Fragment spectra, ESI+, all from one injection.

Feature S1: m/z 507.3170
471.274 21
453.264 22
393.227 31 C22H33O6+
345.264 42 C19H37O5+
335.186 26
327.253 82 C19H35O4+
317.176 29
237.113 20 C13H17O4+
235.206 39 C16H27O+
223.097 28 C12H15O4+
217.195 27 C16H25+
195.065 37 C10H11O4+
135.117 28 C10H15+
133.101 22 C10H13+
127.039 23 C6H7O3+
121.102 38 C9H13+
115.076 19 C6H11O2+
109.102 44 C8H13+
109.029 19 C6H5O2+
107.086 30 C8H11+
105.070 31 C8H9+
97.102 28 C7H13+
97.029 37 C5H5O2+
95.086 81 C7H11+
93.070 39 C7H9+
91.055 25 C7H7+
85.029 100 C4H5O2+
83.086 29 C6H11+
81.071 79 C6H9+
81.034 25 C5H5O+
79.055 25 C6H7+
69.071 50 C5H9+
69.034 63 C4H5O+
67.055 55 C5H7+
57.034 31 C3H5O+
55.055 42 C4H7+
What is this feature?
Tentative composition C25H47O10+. Confidence 0.77. Energy setting: 27.5.

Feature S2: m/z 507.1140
345.060 1
315.070 1
297.061 4 C13H13O8+
194.052 1
193.050 100 C10H9O4+
171.029 6 C7H7O5+
153.018 49 C7H5O4+
147.044 1
143.034 2
137.060 1
127.039 3
125.023 2
121.065 1
109.029 3
97.029 3
85.029 2
81.034 5 C5H5O+
79.019 2
72.082 1
69.034 2
67.019 1
59.050 1
Which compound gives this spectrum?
Tentatively Cc1cc(=O)c2c(O)cc(OC3OC(COC(=O)c4cc(O)c(O)c(O)c4)C(O)C(O)C3O)cc2o1 or a related isomer (C23H22O13, [M+H]+). Class: Organooxygen compounds. Confidence 0.55. Energy setting: 27.5.
Possible structures for C23H22O13 [M+H]+ (probability): Cc1cc(=O)c2c(O)cc(OC3OC(COC(=O)c4cc(O)c(O)c(O)c4)C(O)C(O)C3O)cc2o1 0.55; COc1cc2ccc(=O)oc2cc1OC1OC(COC(=O)c2cc(O)c(O)c(O)c2)C(O)C(O)C1O 0.05; other 0.40

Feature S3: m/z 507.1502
346.101 2
345.097 100 C18H17O7+
330.073 1
329.066 8 C17H13O7+
315.050 14 C16H11O7+
313.034 1
312.063 1
311.055 4
301.071 2
299.055 16 C16H11O6+
287.055 3
284.068 7
283.059 2
256.073 5
255.065 10 C15H11O4+
153.018 1
95.086 1
93.071 1
91.055 2
85.029 1
81.071 2
Annotation?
Tentatively COc1cc(OC)c2c(=O)c(OC)c(-c3ccc(O)c(OC4OC(CO)C(O)C(O)C4O)c3)oc2c1 or a related isomer (C24H26O12, [M+H]+). Class: Flavonoids. Confidence 0.50. Energy setting: 27.5.

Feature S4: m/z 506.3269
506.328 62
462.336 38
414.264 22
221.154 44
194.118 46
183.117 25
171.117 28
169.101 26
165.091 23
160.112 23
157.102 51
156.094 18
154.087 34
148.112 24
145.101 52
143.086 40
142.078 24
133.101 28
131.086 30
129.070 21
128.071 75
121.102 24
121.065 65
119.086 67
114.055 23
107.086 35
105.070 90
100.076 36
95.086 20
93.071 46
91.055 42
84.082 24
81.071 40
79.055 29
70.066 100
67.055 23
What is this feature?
Small ions: 171.117 C13H15+, 169.101 C13H13+, 165.091 C10H13O2+, 160.112 C11H14N+, 157.102 C12H13+, 154.087 C8H12NO2+, 148.112 C10H14N+, 145.101 C11H13+, 143.086 C11H11+, 133.101 C10H13+, 131.086 C10H11+, 129.070 C10H9+, 128.071 C6H10NO2+, 121.102 C9H13+, 121.065 C8H9O+, 119.086 C9H11+, 114.055 C5H8NO2+, 107.086 C8H11+, 105.070 C8H9+, 100.076 C5H10NO+, 95.086 C7H11+, 91.055 C7H7+. Possible markers: 91.055 (benzyl or tropylium). Energy setting: 27.5.

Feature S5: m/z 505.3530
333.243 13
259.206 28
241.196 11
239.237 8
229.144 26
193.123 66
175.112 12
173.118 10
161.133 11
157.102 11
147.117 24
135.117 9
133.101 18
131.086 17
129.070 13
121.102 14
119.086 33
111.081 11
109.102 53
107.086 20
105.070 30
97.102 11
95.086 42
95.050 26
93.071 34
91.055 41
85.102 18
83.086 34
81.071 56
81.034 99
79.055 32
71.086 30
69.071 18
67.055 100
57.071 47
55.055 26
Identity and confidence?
Small ions: 161.133 C12H17+, 157.102 C12H13+, 147.117 C11H15+, 135.117 C10H15+, 133.101 C10H13+, 131.086 C10H11+, 129.070 C10H9+, 121.102 C9H13+, 119.086 C9H11+, 111.081 C7H11O+, 109.102 C8H13+, 107.086 C8H11+, 105.070 C8H9+, 97.102 C7H13+, 95.086 C7H11+, 95.050 C6H7O+, 93.071 C7H9+, 91.055 C7H7+. Possible markers: 91.055 (benzyl or tropylium). Energy setting: 27.5.

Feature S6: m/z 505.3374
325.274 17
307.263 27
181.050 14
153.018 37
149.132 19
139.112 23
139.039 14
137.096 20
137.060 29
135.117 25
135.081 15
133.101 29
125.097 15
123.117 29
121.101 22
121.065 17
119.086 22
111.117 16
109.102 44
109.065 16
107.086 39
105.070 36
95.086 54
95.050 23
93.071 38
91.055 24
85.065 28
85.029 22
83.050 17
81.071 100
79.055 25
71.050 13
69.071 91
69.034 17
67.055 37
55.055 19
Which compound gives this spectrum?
Losses from the precursor: C6H12O6 to 325.274. Small ions: 149.132 C11H17+, 139.112 C9H15O+, 139.039 C7H7O3+, 137.096 C9H13O+, 135.117 C10H15+, 135.081 C9H11O+, 133.101 C10H13+, 125.097 C8H13O+, 123.117 C9H15+, 121.101 C9H13+, 121.065 C8H9O+, 119.086 C9H11+, 111.117 C8H15+, 109.102 C8H13+, 109.065 C7H9O+, 107.086 C8H11+, 105.070 C8H9+, 95.086 C7H11+, 95.050 C6H7O+, 91.055 C7H7+, 85.065 C5H9O+, 85.029 C4H5O2+, 83.050 C5H7O+. Possible markers: 91.055 (benzyl or tropylium). Energy setting: 27.5.

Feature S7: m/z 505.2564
333.242 100 C21H33O3+
315.231 9
259.206 32 C18H27O+
247.057 8 C6H16O8P+
241.195 40 C18H25+
185.132 9 C14H17+
175.148 15 C13H19+
173.133 11 C13H17+
173.021 12 C3H10O6P+
171.117 10 C13H15+
161.133 17 C12H17+
159.117 14 C12H15+
157.102 9 C12H13+
155.011 12 C3H8O5P+
149.133 6 C11H17+
147.117 20 C11H15+
145.101 17 C11H13+
135.117 10 C10H15+
133.101 25 C10H13+
131.086 16 C10H11+
121.101 11 C9H13+
119.086 34 C9H11+
117.070 8 C9H9+
109.102 8 C8H13+
107.086 15 C8H11+
105.070 26 C8H9+
98.985 69 H4O4P+
95.086 19 C7H11+
93.070 28 C7H9+
91.055 26 C7H7+
81.071 23 C6H9+
79.055 20 C6H7+
69.071 8 C5H9+
67.055 22 C5H7+
57.035 8 C3H5O+
55.055 7 C4H7+
Best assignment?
Probably LPG 18:4, C24H41O9P, as [M+H]+. Confidence 0.83. Energy setting: 27.5.

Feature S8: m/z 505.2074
315.072 3
191.143 43 C13H19O+
173.133 7 C13H17+
158.109 2
153.018 63 C7H5O4+
149.133 8 C11H17+
149.096 5 C10H13O+
147.117 2
143.034 4 C6H7O4+
137.096 62 C9H13O+
135.081 11 C9H11O+
133.101 100 C10H13+
131.086 3
127.039 2
122.073 8
121.101 14 C9H13+
121.065 3
119.086 5 C9H11+
117.070 3
115.055 3
109.102 9 C8H13+
109.065 3
107.086 23 C8H11+
107.050 5 C7H7O+
105.070 11 C8H9+
95.086 2
95.050 3
93.071 5 C7H9+
91.055 10 C7H7+
83.050 3
81.071 8 C6H9+
81.034 2
79.055 7 C6H7+
79.019 4
69.034 6 C4H5O+
67.055 4 C5H7+
What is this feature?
Tentatively CC1=CC(=O)CC(C)(C)C1C=CC(C)OC1OC(COC(=O)c2cc(O)c(O)c(O)c2)C(O)C(O)C1O or a related isomer (C26H34O11, [M+H-H2O]+). Confidence 0.50. Energy setting: 27.5.
Possible structures for C26H34O11 [M+H-H2O]+ (probability): CC1=CC(=O)CC(C)(C)C1C=CC(C)OC1OC(COC(=O)c2cc(O)c(O)c(O)c2)C(O)C(O)C1O 0.18; other 0.82

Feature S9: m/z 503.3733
503.374 57 precursor
261.222 4 C18H29O+
187.133 8 C10H19O3+
169.122 3
161.133 3
159.117 3
151.112 4 C10H15O+
147.117 5 C11H15+
145.101 5 C11H13+
135.117 8 C10H15+
133.101 14 C10H13+
131.086 8 C10H11+
123.117 12 C9H15+
121.102 14 C9H13+
119.086 10 C9H11+
117.070 4 C9H9+
109.102 11 C8H13+
107.086 16 C8H11+
105.070 14 C8H9+
97.102 4
95.086 22 C7H11+
95.050 3
93.070 30 C7H9+
91.055 23 C7H7+
85.065 11 C5H9O+
83.086 6 C6H11+
81.071 100 C6H9+
81.034 4 C5H5O+
79.055 32 C6H7+
71.050 7 C4H7O+
69.071 12 C5H9+
67.055 64 C5H7+
65.039 4
57.071 3
55.055 17 C4H7+
53.039 3
Best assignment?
Tentative composition C31H51O5+. Confidence 0.77. Energy setting: 27.5.

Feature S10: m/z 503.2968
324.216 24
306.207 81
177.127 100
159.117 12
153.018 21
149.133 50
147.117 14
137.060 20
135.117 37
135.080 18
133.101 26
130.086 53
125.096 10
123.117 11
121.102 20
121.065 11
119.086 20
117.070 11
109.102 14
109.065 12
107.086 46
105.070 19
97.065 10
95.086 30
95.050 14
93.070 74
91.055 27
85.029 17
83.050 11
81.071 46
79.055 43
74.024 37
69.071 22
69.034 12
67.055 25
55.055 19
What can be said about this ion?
Small ions: 159.117 C12H15+, 149.133 C11H17+, 147.117 C11H15+, 137.060 C8H9O2+, 135.117 C10H15+, 135.080 C9H11O+, 133.101 C10H13+, 130.086 C6H12NO2+, 125.096 C8H13O+, 123.117 C9H15+, 121.102 C9H13+, 121.065 C8H9O+, 117.070 C9H9+, 109.102 C8H13+, 109.065 C7H9O+, 107.086 C8H11+, 105.070 C8H9+, 97.065 C6H9O+, 95.086 C7H11+, 93.070 C7H9+, 91.055 C7H7+, 85.029 C4H5O2+. Possible markers: 91.055 (benzyl or tropylium). Candidate ion formulas, none certain: C24H43N2O9+ (73% of fragment height). Energy setting: 27.5.

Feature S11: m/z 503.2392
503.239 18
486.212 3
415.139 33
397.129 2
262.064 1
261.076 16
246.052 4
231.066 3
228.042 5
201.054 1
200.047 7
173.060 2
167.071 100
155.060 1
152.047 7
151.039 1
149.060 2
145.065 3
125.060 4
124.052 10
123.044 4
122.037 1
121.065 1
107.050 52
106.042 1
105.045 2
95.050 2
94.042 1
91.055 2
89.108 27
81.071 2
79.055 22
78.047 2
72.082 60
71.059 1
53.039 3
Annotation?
Small ions: 167.071 C9H11O3+, 107.050 C7H7O+. Energy setting: 27.5.

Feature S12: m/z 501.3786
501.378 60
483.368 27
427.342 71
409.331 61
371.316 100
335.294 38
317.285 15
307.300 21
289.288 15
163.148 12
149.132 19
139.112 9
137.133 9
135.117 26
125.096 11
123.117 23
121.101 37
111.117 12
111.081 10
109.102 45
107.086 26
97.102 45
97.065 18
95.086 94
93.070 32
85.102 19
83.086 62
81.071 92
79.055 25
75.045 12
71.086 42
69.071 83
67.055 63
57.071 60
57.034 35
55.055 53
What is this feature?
Losses from the precursor: H2O to 483.368. Small ions: 163.148 C12H19+, 139.112 C9H15O+, 137.133 C10H17+, 135.117 C10H15+, 125.096 C8H13O+, 123.117 C9H15+, 121.101 C9H13+, 111.117 C8H15+, 111.081 C7H11O+, 109.102 C8H13+, 107.086 C8H11+, 97.102 C7H13+, 97.065 C6H9O+, 95.086 C7H11+, 93.070 C7H9+, 85.102 C6H13+. Energy setting: 27.5.

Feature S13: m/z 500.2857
303.195 60 C19H27O3+
285.185 100
239.179 27 C18H23+
205.159 45 C14H21O+
197.133 25 C15H17+
188.156 33 C14H20+•
187.148 60 C14H19+
187.112 23 C13H15O+
185.133 32 C14H17+
173.133 39 C13H17+
173.097 24 C12H13O+
171.117 29 C13H15+
153.018 30 C7H5O4+
149.096 24 C10H13O+
147.117 44 C11H15+
147.081 30 C10H11O+
145.101 64 C11H13+
139.112 31 C9H15O+
135.080 26 C9H11O+
133.101 37 C10H13+
131.086 34 C10H11+
121.101 51 C9H13+
119.086 56 C9H11+
109.102 48 C8H13+
107.086 40 C8H11+
105.070 50 C8H9+
95.086 48 C7H11+
93.070 40 C7H9+
91.055 36 C7H7+
85.029 24 C4H5O2+
83.050 24 C5H7O+
81.071 33 C6H9+
81.034 23 C5H5O+
79.055 31 C6H7+
70.066 25
69.071 27 C5H9+
Best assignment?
The ion is C25H42NO9+. Confidence 0.95. Energy setting: 27.5.

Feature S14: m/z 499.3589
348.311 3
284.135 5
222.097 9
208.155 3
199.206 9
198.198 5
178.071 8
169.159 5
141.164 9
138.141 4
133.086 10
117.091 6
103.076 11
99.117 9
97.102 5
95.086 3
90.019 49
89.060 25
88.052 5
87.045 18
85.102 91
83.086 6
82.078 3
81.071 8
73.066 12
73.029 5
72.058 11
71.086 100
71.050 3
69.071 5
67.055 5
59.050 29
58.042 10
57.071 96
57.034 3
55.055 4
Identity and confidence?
Small ions: 141.164 C10H21+, 133.086 C6H13O3+, 117.091 C6H13O2+, 103.076 C5H11O2+, 99.117 C7H15+, 97.102 C7H13+, 83.086 C6H11+. Energy setting: 27.5.

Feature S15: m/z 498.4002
481.372 5
341.217 3
327.202 4
323.206 4
283.175 28 C12H27O7+
243.232 3
239.149 2
221.139 2
220.899 1
218.207 1
199.206 11 C13H27O+
195.122 1
177.112 32 C8H17O4+
143.086 1
141.164 10 C10H21+
133.086 70 C6H13O3+
131.070 2
130.086 1
113.151 1
107.086 1
107.071 2
103.076 8 C5H11O2+
99.117 11 C7H15+
89.060 100 C4H9O2+
87.045 4 C4H7O2+
86.105 1
85.102 93 C6H13+
83.086 2
73.065 2
71.086 92 C5H11+
70.074 4
69.071 2
59.050 19 C3H7O+
57.071 98 C4H9+
Best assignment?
Tentatively CCCCCCCCCCCOCCOCCOCCOCCOCCOCCOCCO or a related isomer (C25H52O8, [M+NH4]+). Class: Organooxygen compounds. Confidence 0.52. Energy setting: 27.5.
Possible structures for C25H52O8 [M+NH4]+ (probability): CCCCCCCCCCOCC(C)OCCOCCOCCOCCOCCOCCO 0.30; CCCCCCCCCCCOCCOCCOCCOCCOCCOCCOCCO 0.12; other 0.58

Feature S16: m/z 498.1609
263.008 1
257.045 1
244.997 2
233.993 1
226.987 1
167.071 1
154.086 33 C8H12NO2+
154.022 3
153.018 22 C7H5O4+
143.034 1
139.039 2
138.091 7
138.063 1
137.060 100 C8H9O2+
127.039 2
123.044 1
121.065 25 C8H9O+
119.049 10 C8H7O+
109.065 1
103.055 1
98.976 1
93.071 2
91.055 18 C7H7+
79.019 1
70.066 2
65.039 1
56.966 3
What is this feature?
Tentative composition C22H28NO12+. Confidence 0.83. Energy setting: 27.5.

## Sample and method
Study organism: Calliandra haematocephala
Mass spectrometer: Q Exactive
Project: Reference metabolome of Calliandra haematocephala, several tissues, redundant spectra removed
